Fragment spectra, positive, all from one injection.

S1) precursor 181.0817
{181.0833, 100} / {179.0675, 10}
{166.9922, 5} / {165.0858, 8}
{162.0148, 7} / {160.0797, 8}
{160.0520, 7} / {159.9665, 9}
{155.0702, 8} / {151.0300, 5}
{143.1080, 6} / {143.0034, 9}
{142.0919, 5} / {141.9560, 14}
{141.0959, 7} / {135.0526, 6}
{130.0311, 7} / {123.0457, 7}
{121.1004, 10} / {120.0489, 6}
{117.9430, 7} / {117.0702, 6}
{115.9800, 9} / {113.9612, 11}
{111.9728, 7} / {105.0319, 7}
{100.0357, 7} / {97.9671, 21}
Ion formula probably C8H14NaO3+. This ion alone may not settle the call. RT 1.6 min.

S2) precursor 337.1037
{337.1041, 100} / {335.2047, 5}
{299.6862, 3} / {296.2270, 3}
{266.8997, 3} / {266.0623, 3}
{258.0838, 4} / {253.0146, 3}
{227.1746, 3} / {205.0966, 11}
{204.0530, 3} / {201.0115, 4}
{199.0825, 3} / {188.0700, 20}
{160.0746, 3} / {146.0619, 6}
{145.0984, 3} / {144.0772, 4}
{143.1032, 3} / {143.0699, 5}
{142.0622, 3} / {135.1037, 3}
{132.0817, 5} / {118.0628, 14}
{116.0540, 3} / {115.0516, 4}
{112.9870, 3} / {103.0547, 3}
Ion formula probably C15H17N2O7+. Confidence 0.58. RT 1.2 min.
Assigned peaks: 337.1041 C15H17N2O7+ (precursor); 266.0623 C12H12NO6+ (C3H5NO lost); 205.0966 C11H13N2O2+ (C4H4O5 lost); 201.0115 C6H5N2O6+ (C9H12O lost); 188.0700 C11H10NO2+ (C4H7NO5 lost); 160.0746 C10H10NO+ (C5H7NO6 lost); 143.0699 C7H11O3+ (C8H6N2O4 lost); 132.0817 C9H10N+; 118.0628 C8H8N+; 112.9870 C4HO4+; 103.0547 C8H7+
Possible structures for C15H16N2O7 [M+H]+ (probability): NC(Cc1c[nH]c2ccccc12)C(=O)OC(=O)C(O)C(O)C(=O)O, p=0.38; O=C(O)C(Cc1c[nH]c2ccccc12)NC(=O)C(O)C(O)C(=O)O (in silico), p=0.04; something else, p=0.58

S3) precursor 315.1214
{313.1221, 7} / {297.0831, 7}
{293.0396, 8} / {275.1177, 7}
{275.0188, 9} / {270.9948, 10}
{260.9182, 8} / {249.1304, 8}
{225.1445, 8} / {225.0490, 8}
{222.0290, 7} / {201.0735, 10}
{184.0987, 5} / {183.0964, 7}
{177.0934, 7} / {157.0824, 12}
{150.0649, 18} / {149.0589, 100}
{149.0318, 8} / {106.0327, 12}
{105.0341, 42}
Likely Diethylene glycol dibenzoate, O=C(OCCOCCOC(=O)c1ccccc1)c1ccccc1 (C18H18O5, [M+H]+). Confidence 0.77. RT 1.4 min.
Assigned peaks: 201.0735 C9H13O5+ (C9H6 lost); 149.0589 C9H9O2+ (*CCOC(=O)c1ccccc1); 105.0341 C7H5O+ benzoyl
Possible structures for C18H18O5 [M+H]+ (probability): Diethylene glycol dibenzoate, O=C(OCCOCCOC(=O)c1ccccc1)c1ccccc1, p=0.77; something else, p=0.23

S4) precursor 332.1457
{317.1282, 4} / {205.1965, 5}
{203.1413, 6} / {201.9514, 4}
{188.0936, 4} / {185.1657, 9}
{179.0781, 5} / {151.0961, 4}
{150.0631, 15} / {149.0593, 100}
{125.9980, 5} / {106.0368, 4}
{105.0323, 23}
[M+NH4]+ of C18H18O5; best candidate, uncertain: Diethylene glycol dibenzoate, O=C(OCCOCCOC(=O)c1ccccc1)c1ccccc1. Likely class: Benzene and substituted derivatives. Confidence 0.52. RT 1.5 min.
Assigned peaks: 203.1413 C14H19O+ (C4H3NO4 lost); 151.0961 C6H15O4+ (C12H7NO lost); 149.0593 C9H9O2+ (C9H13NO3 lost); 105.0323 C7H5O+
Possible structures for C18H18O5 [M+NH4]+ (probability): Diethylene glycol dibenzoate, O=C(OCCOCCOC(=O)c1ccccc1)c1ccccc1, p=0.52; something else, p=0.48

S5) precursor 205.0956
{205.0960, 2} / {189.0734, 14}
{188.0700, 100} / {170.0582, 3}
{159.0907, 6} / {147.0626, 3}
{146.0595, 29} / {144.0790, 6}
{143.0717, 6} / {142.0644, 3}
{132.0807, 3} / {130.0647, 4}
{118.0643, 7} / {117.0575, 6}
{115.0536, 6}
Likely Tryptophan, NC(Cc1c[nH]c2ccccc12)C(=O)O (C11H12N2O2, [M+H]+). Likely class: Indoles and derivatives. Confidence 0.83. RT 1.1 min.
Assigned peaks: 205.0960 C11H13N2O2+ (precursor); 188.0700 C11H10NO2+ (NH3 lost); 159.0907 C10H11N2+ tryptophan immonium; 146.0595 C9H8NO+ (C2H5NO lost); 144.0790 C10H10N+ (CH3NO2 lost); 130.0647 C9H8N+ indolylmethyl (quinolinium); 118.0643 C8H8N+ (*c1c[nH]c2ccccc12); 115.0536 C9H7+ (C2H6N2O2 lost)
Possible structures for C11H12N2O2 [M+H]+ (probability): Tryptophan, NC(Cc1c[nH]c2ccccc12)C(=O)O, p=0.83; something else, p=0.17

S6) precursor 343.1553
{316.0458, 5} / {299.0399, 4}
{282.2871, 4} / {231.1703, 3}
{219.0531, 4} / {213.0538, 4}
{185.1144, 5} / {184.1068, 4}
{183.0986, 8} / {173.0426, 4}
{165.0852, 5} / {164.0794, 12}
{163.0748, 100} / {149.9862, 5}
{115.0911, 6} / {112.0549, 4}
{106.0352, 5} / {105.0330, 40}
Tentatively Di(propylene glycol) dibenzoate, CC(COCC(C)OC(=O)c1ccccc1)OC(=O)c1ccccc1 or a related isomer (C20H22O5, [M+H]+). This scan alone may not settle the call. Confidence 0.68. RT 1.6 min.
Assigned peaks: 185.1144 C10H17O3+ (C10H6O2 lost); 183.0986 C10H15O3+ (C10H8O2 lost); 163.0748 C10H11O2+ (C10H12O3 lost); 105.0330 C7H5O+
Possible structures for C20H22O5 [M+H]+ (probability): Di(propylene glycol) dibenzoate, CC(COCC(C)OC(=O)c1ccccc1)OC(=O)c1ccccc1, p=0.47; 2-(2-benzoyloxypropoxy)propyl benzoate, CC(COC(=O)c1ccccc1)OCC(C)OC(=O)c1ccccc1, p=0.16; 3-(3-benzoyloxypropoxy)propyl benzoate, O=C(OCCCOCCCOC(=O)c1ccccc1)c1ccccc1, p=0.05; 2-(1-benzoyloxypropan-2-yloxy)propyl benzoate, CC(COC(=O)c1ccccc1)OC(C)COC(=O)c1ccccc1, p=0.05; something else, p=0.27

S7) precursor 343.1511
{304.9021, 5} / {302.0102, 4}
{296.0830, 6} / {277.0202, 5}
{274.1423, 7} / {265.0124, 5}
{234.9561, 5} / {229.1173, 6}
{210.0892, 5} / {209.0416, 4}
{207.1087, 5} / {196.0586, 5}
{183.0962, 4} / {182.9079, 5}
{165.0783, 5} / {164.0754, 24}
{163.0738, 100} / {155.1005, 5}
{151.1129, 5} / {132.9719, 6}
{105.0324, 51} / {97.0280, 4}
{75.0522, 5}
[M+H]+ of C20H22O5; best candidate, uncertain: Di(propylene glycol) dibenzoate, CC(COCC(C)OC(=O)c1ccccc1)OC(=O)c1ccccc1. Likely class: Benzene and substituted derivatives. This scan alone may not settle the call. Confidence 0.55. RT 1.3 min.
Assigned peaks: 209.0416 C10H9O5+ (C10H14 lost); 163.0738 C10H11O2+ (C10H12O3 lost); 105.0324 C7H5O+; 97.0280 C5H5O2+
Possible structures for C20H22O5 [M+H]+ (probability): Di(propylene glycol) dibenzoate, CC(COCC(C)OC(=O)c1ccccc1)OC(=O)c1ccccc1, p=0.55; 2-(2-benzoyloxypropoxy)propyl benzoate, CC(COC(=O)c1ccccc1)OCC(C)OC(=O)c1ccccc1, p=0.09; 3-(3-benzoyloxypropoxy)propyl benzoate, O=C(OCCCOCCCOC(=O)c1ccccc1)c1ccccc1, p=0.08; 2-(1-benzoyloxypropan-2-yloxy)propyl benzoate, CC(COC(=O)c1ccccc1)OC(C)COC(=O)c1ccccc1, p=0.07; something else, p=0.21

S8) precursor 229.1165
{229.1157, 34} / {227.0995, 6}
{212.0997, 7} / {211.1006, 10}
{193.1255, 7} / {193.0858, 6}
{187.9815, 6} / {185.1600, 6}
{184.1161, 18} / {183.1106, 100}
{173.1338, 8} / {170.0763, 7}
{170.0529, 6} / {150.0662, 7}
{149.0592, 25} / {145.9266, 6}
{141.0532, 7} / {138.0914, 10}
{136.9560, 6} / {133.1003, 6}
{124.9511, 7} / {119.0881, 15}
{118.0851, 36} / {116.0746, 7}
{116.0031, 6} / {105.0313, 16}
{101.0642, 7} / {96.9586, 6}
Ion C10H17N2O4+, likely [M+H]+ of C10H16N2O4; structure open. Likely class: Carboxylic acids and derivatives. This scan alone may not settle the call. Confidence 0.82. RT 1.3 min.
Assigned peaks: 229.1157 C10H17N2O4+ (precursor); 183.1106 C9H15N2O2+ (CH2O2 lost); 149.0592 C9H9O2+ (CH8N2O2 lost); 141.0532 C7H9O3+ (C3H8N2O lost); 138.0914 C8H12NO+ (C2H5NO3 lost); 118.0851 C5H12NO2+ (C5H5NO2 lost); 105.0313 C7H5O+ (C3H12N2O3 lost)
Possible structures for C10H16N2O4 [M+H]+ (probability): Pyroglutamylvaline, CC(C)C(NC(=O)C1CCC(=O)N1)C(=O)O, p=0.10; something else, p=0.90

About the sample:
Source: Homo sapiens
MS platform: maXis
Material: skin swab
Study: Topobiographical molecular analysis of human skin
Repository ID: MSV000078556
